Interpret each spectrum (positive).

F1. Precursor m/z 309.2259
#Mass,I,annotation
270.060,239,
240.746,239,
118.977,224,
72.892,209,
59.049,999,C3H7O+
Interpretation: Tentatively PPG (5), CC(O)COC(C)COC(C)COC(C)COC(C)CO (C15H32O6, [M+H]+). tR 3.7 min. Energy setting: 35.
Possible structures for C15H32O6 [M+H]+ (probability): PPG (5), CC(O)COC(C)COC(C)COC(C)COC(C)CO 52%; something else 48%

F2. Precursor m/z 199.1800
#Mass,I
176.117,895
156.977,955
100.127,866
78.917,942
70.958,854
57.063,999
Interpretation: Tentative composition C11H23N2O+. A better scan would help confirm this. Some main peaks are unassigned, so the spectrum may be mixed. tR 3.6 min. Energy setting: 35.

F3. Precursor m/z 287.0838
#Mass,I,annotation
287.084,786,C15H15N2O2S+ (precursor)
201.047,999,C11H9N2S+ (C4H6O2 lost)
174.036,116,C10H8NS+
129.066,103,C5H9N2O2+
128.070,277,C6H10NO2+
87.046,88,
87.044,414,C4H7O2+
84.044,92,C4H6NO+
Interpretation: Tentative composition C15H15N2O2S+. tR 3.9 min. Energy setting: 35.

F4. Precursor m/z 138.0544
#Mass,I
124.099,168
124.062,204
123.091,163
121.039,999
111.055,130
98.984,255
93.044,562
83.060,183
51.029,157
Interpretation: Tentative composition C7H8NO2+. Some main peaks are unassigned, so the spectrum may be mixed. The spectrum may be mixed. tR 3.8 min. Energy setting: 35.

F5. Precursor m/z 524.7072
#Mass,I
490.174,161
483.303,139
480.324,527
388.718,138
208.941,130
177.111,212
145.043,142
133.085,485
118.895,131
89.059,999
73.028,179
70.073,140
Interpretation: Unassigned. The spectrum may be mixed. tR 3.7 min. Energy setting: 35.

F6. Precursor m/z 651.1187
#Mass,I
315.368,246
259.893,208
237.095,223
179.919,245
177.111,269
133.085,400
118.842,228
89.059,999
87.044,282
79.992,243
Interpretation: Not annotated. The spectrum may be mixed. tR 3.9 min. Energy setting: 35.

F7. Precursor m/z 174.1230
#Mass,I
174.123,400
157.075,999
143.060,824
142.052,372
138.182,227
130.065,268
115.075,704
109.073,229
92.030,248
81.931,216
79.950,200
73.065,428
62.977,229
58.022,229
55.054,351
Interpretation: Tentative composition C7H16N3O2+. A better scan would help confirm this. Some main peaks are unassigned, so the spectrum may be mixed. The spectrum may be mixed. tR 3.8 min. Energy setting: 35.

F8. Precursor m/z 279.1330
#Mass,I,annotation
261.754,46,
219.056,897,
205.121,39,
201.046,131,
173.051,67,
149.023,377,C8H5O3+
147.091,999,C9H11N2+
112.991,35,
72.087,42,
57.069,54,C4H9+
Interpretation: Likely alpha-ribazole, Cc1cc2ncn(C3OC(CO)C(O)C3O)c2cc1C (C14H18N2O4, [M+H]+). Class: Nucleoside and nucleotide analogues. The spectrum may be mixed. tR 3.8 min. Energy setting: 35.
Possible structures for C14H18N2O4 [M+H]+ (probability): alpha-ribazole, Cc1cc2ncn(C3OC(CO)C(O)C3O)c2cc1C 78%; something else 22%

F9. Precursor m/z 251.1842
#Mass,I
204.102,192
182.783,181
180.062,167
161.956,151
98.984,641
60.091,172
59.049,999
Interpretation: Tentative composition C12H27O5+. A better scan would help confirm this. Some main peaks are unassigned, so the spectrum may be mixed. The spectrum may be mixed. tR 3.7 min. Energy setting: 35.

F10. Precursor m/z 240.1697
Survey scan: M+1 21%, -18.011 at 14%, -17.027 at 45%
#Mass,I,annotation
240.170,999,C12H22N3O2+ (precursor)
222.122,106,
182.117,160,C10H16NO2+ (C2H6N2 lost)
161.179,79,
141.065,149,C6H9N2O2+ (C6H13N lost)
126.054,186,C6H8NO2+
125.107,602,C7H13N2+
117.104,82,
109.064,407,C7H9O+
98.059,404,C5H8NO+
89.059,117,
83.060,678,C4H7N2+
81.069,255,C6H9+
70.065,393,C4H8N+
Interpretation: Tentative composition C12H22N3O2+. tR 3.8 min. Energy setting: 35.

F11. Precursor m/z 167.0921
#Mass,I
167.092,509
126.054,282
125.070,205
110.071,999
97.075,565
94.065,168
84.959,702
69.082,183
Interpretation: No confident match or formula. tR 3.6 min. Energy setting: 35.

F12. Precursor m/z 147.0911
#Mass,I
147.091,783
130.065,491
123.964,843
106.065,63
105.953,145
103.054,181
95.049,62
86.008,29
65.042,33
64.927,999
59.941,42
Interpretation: Tentative composition C9H11N2+. Some main peaks are unassigned, so the spectrum may be mixed. The spectrum may be mixed. tR 3.6 min. Energy setting: 35.

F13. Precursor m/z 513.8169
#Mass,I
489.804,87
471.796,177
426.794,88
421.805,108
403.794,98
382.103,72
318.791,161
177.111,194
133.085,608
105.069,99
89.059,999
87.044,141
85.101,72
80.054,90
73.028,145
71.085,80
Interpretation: Likely inorganic or metal-containing ion. A better scan would help confirm this. The spectrum may be mixed. tR 3.7 min. Energy setting: 35.

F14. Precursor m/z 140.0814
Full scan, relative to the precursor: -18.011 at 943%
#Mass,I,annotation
140.081,567,C6H10N3O+ (precursor)
116.971,227,
113.104,114,
112.086,119,C5H10N3+ (CO lost)
111.053,109,
95.060,135,C5H7N2+ (CH3NO lost)
70.065,999,C4H8N+ (C2H2N2O lost)
57.934,171,
57.044,348,C2H5N2+ (C4H5NO lost)
56.049,120,C3H6N+ (C3H4N2O lost)
Interpretation: Ion C6H10N3O+, likely [M+H]+ of C6H9N3O; structure open. tR 3.7 min. Energy setting: 35.

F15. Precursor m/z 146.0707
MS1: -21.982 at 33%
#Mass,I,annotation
146.071,999,C8H8N3+ (precursor)
125.053,29,
121.966,37,
119.060,459,C7H7N2+ (HCN lost)
110.059,80,
105.069,43,
92.049,107,C6H6N+ (C2H2N2 lost)
87.063,156,
86.060,86,
75.882,23,
65.038,30,C5H5+ (C3H3N3 lost)
62.994,22,
62.929,73,
Interpretation: Tentative composition C8H8N3+. tR 3.7 min. Energy setting: 35.
Possible structures for C8H7N3 [M+H]+ (probability): 6-Quinoxalinamine, Nc1ccc2nccnc2c1 15%; something else 85%

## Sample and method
Organism: Homo sapiens
Instrument: Obitrap ID-X Tribrid
Method: HILIC, positive ESI, metabolomics
Clinical group: deceased body donor
Decomposition stage: Skeletonised
Material: tibial bone
Time: 219 days post-mortem
Project: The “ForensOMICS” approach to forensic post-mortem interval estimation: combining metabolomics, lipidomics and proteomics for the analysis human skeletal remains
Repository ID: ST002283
